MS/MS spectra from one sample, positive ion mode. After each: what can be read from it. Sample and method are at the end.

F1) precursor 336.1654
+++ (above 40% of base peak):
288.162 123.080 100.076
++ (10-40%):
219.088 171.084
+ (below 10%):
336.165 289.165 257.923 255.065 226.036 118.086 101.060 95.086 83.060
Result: Ion formula probably C14H26NO8+. (p = 0.52). Elutes at 3.8 min.
Peak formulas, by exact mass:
- 95.086 C7H11+
- 100.076 C5H10NO+
- 101.060 C5H9O2+
- 118.086 C5H12NO2+
- 123.080 C8H11O+
- 336.165 C14H26NO8+ (precursor)

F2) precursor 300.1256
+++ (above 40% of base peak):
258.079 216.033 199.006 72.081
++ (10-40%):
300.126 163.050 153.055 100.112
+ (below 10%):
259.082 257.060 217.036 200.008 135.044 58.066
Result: Tentatively methyl 4-(dipropylsulfamoyl)benzoate, CCCN(CCC)S(=O)(=O)c1ccc(C(=O)OC)cc1 (C14H21NO4S, [M+H]+). Likely class: Benzene and substituted derivatives. (p = 0.67). Elutes at 5.0 min.
Possible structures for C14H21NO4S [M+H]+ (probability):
- methyl 4-(dipropylsulfamoyl)benzoate, CCCN(CCC)S(=O)(=O)c1ccc(C(=O)OC)cc1: 0.67
- not listed: 0.33
Peak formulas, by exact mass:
- 58.066 C3H8N+
- 72.081 C4H10N+
- 100.112 C6H14N+
- 135.044 C8H7O2+ (C6H15NO2S lost)
- 153.055 C8H9O3+ (C6H13NOS lost)
- 199.006 C8H7O4S+ (C6H15N lost)
- 216.033 C8H10NO4S+ (C6H12 lost)
- 258.079 C11H16NO4S+ (C3H6 lost)
- 300.126 C14H22NO4S+ (precursor)

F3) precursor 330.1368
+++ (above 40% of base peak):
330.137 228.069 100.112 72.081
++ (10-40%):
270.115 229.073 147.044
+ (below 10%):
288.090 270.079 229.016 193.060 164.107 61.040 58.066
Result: Neutral losses: C2H4O2 to 270.115. Low-mass fragments fit 164.107 C10H14NO+, 100.112 C6H14N+, 72.081 C4H10N+. Tentative formulas, best first: C15H24NO5S+ (81% of fragment height). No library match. Elutes at 3.8 min.

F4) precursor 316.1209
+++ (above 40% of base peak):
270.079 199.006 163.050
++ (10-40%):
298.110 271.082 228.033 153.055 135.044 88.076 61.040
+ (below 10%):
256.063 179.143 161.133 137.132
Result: Likely formula C14H21NO5S ([M+H]+, ion C14H22NO5S+). (p = 0.81). Elutes at 3.8 min.
Possible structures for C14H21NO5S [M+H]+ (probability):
- CCCN(CCCO)S(=O)(=O)c1ccc(C(=O)OC)cc1 (in silico): 0.14
- Acetochlor-ESA, CCOCN(C(=O)CS(=O)(=O)O)c1c(C)cccc1CC: 0.05
- 2-[4-[2-ethoxyethyl(ethyl)sulfamoyl]phenyl]acetic acid, CCOCCN(CC)S(=O)(=O)c1ccc(CC(=O)O)cc1: 0.03
- not listed: 0.78
Peak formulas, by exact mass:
- 88.076 C4H10NO+
- 135.044 C8H7O2+ (C6H15NO3S lost)
- 137.132 C10H17+ (C4H5NO5S lost)
- 153.055 C8H9O3+ (C6H13NO2S lost)
- 161.133 C12H17+ (C2H5NO5S lost)
- 179.143 C12H19O+ (C2H3NO4S lost)
- 199.006 C8H7O4S+ (C6H15NO lost)
- 228.033 C9H10NO4S+ (C5H12O lost)
- 256.063 C11H14NO4S+ (C3H8O lost)
- 270.079 C12H16NO4S+ (C2H6O lost)
- 298.110 C14H20NO4S+ (H2O lost)

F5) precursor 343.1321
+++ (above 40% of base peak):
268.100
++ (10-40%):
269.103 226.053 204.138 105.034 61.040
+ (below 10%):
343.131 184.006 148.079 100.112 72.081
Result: Tentatively 2-[[4-(dipropylsulfamoyl)benzoyl]amino]acetic acid, CCCN(CCC)S(=O)(=O)c1ccc(C(=O)NCC(=O)O)cc1 (C15H22N2O5S, [M+H]+). Likely class: Benzene and substituted derivatives. (p = 0.69). Elutes at 3.8 min.
Possible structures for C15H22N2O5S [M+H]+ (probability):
- 2-[[4-(dipropylsulfamoyl)benzoyl]amino]acetic acid, CCCN(CCC)S(=O)(=O)c1ccc(C(=O)NCC(=O)O)cc1: 0.69
- not listed: 0.31
Peak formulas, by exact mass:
- 72.081 C4H10N+
- 105.034 C7H5O+
- 204.138 C13H18NO+ (C2H5NO4S lost)
- 226.053 C10H12NO3S+ (C5H11NO2 lost)
- 268.100 C13H18NO3S+ (C2H5NO2 lost)
- 343.131 C15H23N2O5S+ (precursor)

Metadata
Species: Rattus norvegicus
Mass spectrometer: Q Exactive
Preparation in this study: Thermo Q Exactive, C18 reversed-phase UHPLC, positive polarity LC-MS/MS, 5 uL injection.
Material: urine
Method: C18 RP-UHPLC, Q Exactive, positive mode
Accession: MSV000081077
